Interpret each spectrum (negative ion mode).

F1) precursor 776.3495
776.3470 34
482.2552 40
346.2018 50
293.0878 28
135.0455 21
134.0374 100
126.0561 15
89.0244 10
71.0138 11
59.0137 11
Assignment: Fragments with one fitting formula: 126.0561 C6H8NO2-, 89.0244 C3H5O3-, 71.0138 C3H3O2-, 59.0137 C2H3O2-. No formula scored well. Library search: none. CE 27.5.

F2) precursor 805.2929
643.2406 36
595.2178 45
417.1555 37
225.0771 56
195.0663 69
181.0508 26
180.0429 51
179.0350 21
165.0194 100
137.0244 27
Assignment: [M-H]- of C39H50O18; a weak lead is COc1cc(C(O)C(CO)Oc2c(OC)cc(C3OCC4C(c5cc(OC)c(OC6OC(CO)C(O)C(O)C6O)c(OC)c5)OCC34)cc2OC)cc(OC)c1O or something close to it. Likely class: Lignan glycosides. CE 27.5.
Peak assignments: 137.0244: C7H5O3- | 165.0194: C8H5O4- | 179.0350: C9H7O4- | 180.0429: C9H8O4-• | 181.0508: C9H9O4- | 195.0663: C10H11O4- | 225.0771: C11H13O5- | 417.1555: C22H25O8- | 595.2178: C32H35O11- | 643.2406: C33H39O13-

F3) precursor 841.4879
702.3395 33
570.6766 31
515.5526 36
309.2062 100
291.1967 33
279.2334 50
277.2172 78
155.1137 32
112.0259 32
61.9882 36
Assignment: Best ion formula, uncertain: C44H74O13P-. Much of the strong signal is not assigned to this ion. CE 27.5.

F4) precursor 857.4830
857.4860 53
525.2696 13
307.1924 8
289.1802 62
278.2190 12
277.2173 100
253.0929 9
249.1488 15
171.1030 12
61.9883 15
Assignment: Best ion formula, uncertain: C44H74O14P-. CE 27.5.
Peak assignments: 171.1030: C9H15O3- | 253.0929: C9H17O8- | 277.2173: C18H29O2- | 307.1924: C18H27O4- | 857.4860: precursor

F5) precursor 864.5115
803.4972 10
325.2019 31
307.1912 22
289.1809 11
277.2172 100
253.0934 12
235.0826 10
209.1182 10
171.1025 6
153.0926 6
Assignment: Fragments with one fitting formula: 171.1025 C9H15O3-, 153.0926 C9H13O2-. No formula scored well. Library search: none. CE 27.5.

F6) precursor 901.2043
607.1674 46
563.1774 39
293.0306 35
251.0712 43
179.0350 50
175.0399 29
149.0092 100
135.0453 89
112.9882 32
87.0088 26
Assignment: Best ion formula, uncertain: C41H41O23-. CE 27.5.
Peak assignments: 87.0088: C3H3O3- | 112.9882: C4HO4- | 135.0453: C8H7O2- | 149.0092: C4H5O6- | 175.0399: C10H7O3- | 179.0350: C9H7O4- | 251.0712: C16H11O3- | 293.0306: C13H9O8- | 563.1774: C27H31O13- | 607.1674: C28H31O15-

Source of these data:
Study organism: Sagittaria trifolia
Instrument: Q Exactive
Data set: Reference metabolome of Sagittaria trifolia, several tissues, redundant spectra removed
